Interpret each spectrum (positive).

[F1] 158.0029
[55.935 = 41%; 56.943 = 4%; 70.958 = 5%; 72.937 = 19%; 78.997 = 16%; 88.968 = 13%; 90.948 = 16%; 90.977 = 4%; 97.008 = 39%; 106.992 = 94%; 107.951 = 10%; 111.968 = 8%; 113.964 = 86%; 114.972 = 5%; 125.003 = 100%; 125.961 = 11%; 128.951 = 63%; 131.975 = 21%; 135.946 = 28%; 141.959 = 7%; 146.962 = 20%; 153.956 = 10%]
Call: Likely iron adduct ion: FeC5H10O2+. This scan alone may not settle the call. Eluted at 109 s.

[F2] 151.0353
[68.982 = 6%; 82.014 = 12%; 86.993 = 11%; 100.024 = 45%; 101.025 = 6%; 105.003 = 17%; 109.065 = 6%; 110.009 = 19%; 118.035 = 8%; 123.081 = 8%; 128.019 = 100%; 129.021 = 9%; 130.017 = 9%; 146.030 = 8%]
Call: Likely magnesium adduct ion: MgC5H7N2O2+. Eluted at 111 s.

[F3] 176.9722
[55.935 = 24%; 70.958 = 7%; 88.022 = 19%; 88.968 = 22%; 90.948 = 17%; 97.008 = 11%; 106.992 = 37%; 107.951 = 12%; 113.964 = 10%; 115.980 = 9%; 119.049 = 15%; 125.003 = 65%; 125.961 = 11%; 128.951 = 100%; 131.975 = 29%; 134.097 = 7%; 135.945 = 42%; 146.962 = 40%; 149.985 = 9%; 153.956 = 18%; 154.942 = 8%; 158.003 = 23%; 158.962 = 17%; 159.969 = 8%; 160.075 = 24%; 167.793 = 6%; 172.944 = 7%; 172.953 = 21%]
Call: Likely inorganic or metal-containing ion. Eluted at 112 s.

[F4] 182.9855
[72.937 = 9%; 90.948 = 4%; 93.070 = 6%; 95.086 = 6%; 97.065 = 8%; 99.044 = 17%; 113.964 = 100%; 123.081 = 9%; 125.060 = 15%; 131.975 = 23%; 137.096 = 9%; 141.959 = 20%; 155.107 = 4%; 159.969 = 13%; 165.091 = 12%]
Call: Likely iron adduct ion: FeC5H7N2O2+. Eluted at 112 s.

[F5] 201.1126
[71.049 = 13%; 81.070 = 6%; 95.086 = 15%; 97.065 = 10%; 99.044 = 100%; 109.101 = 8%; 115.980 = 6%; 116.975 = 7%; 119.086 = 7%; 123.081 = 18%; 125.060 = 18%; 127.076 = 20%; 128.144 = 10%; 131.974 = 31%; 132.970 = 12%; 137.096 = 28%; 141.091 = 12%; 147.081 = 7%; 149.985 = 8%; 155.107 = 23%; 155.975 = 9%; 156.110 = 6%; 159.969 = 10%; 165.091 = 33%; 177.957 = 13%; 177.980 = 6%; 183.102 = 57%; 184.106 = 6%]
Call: C10H17O4+; most likely C10H16O4 as [M+H]+. No structure assigned. Eluted at 112 s.
Chance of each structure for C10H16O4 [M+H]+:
  6,9-dioxo-decanoic acid, CC(=O)CCC(=O)CCCCC(=O)O 0.31
  none of these 0.69
Fragment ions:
  m/z 71.049 C4H7O+
  m/z 81.070 C6H9+
  m/z 95.086 C7H11+
  m/z 97.065 C6H9O+
  m/z 99.044 C5H7O2+
  m/z 109.101 C8H13+
  m/z 119.086 C9H11+
  m/z 123.081 C8H11O+
  m/z 125.060 C7H9O2+
  m/z 127.076 C7H11O2+
  m/z 137.096 C9H13O+
  m/z 141.091 C8H13O2+
  m/z 147.081 C10H11O+
  m/z 155.107 C9H15O2+
  m/z 165.091 C10H13O2+
  m/z 183.102 C10H15O3+

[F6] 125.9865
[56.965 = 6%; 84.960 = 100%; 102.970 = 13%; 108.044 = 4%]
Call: Likely calcium adduct ion: CaC3H4NO2+. Eluted at 113 s.

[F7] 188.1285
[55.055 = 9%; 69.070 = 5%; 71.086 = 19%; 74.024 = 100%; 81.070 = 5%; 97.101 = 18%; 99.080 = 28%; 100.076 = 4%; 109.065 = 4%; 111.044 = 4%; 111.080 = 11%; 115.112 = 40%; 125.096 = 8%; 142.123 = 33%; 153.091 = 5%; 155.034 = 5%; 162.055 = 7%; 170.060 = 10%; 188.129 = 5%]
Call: Tentatively 2-amino-4-oxononanoic acid, CCCCCC(=O)CC(N)C(=O)O (C9H17NO3, [M+H]+). Eluted at 114 s.
Chance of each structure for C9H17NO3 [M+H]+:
  2-amino-4-oxononanoic acid, CCCCCC(=O)CC(N)C(=O)O 0.68
  none of these 0.32
Fragment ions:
  m/z 55.055 C4H7+
  m/z 69.070 C5H9+
  m/z 71.086 C5H11+
  m/z 74.024 C2H4NO2+
  m/z 81.070 C6H9+
  m/z 97.101 C7H13+
  m/z 99.080 C6H11O+
  m/z 100.076 C5H10NO+
  m/z 109.065 C7H9O+
  m/z 111.044 C6H7O2+
  m/z 111.080 C7H11O+
  m/z 115.112 C7H15O+
  m/z 125.096 C8H13O+
  m/z 142.123 C8H16NO+
  m/z 153.091 C9H13O2+
  m/z 188.129 precursor

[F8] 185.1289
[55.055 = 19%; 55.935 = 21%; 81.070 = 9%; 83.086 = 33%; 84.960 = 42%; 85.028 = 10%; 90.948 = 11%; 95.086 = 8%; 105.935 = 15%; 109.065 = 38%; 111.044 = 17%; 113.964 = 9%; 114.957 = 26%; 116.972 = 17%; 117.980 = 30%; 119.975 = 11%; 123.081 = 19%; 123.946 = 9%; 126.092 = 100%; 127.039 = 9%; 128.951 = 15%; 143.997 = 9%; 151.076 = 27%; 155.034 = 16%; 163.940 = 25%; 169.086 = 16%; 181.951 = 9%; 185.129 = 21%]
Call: Ion formula probably C9H17N2O2+. This scan alone may not settle the call. Much of the strong signal is not assigned to this ion. Eluted at 115 s.

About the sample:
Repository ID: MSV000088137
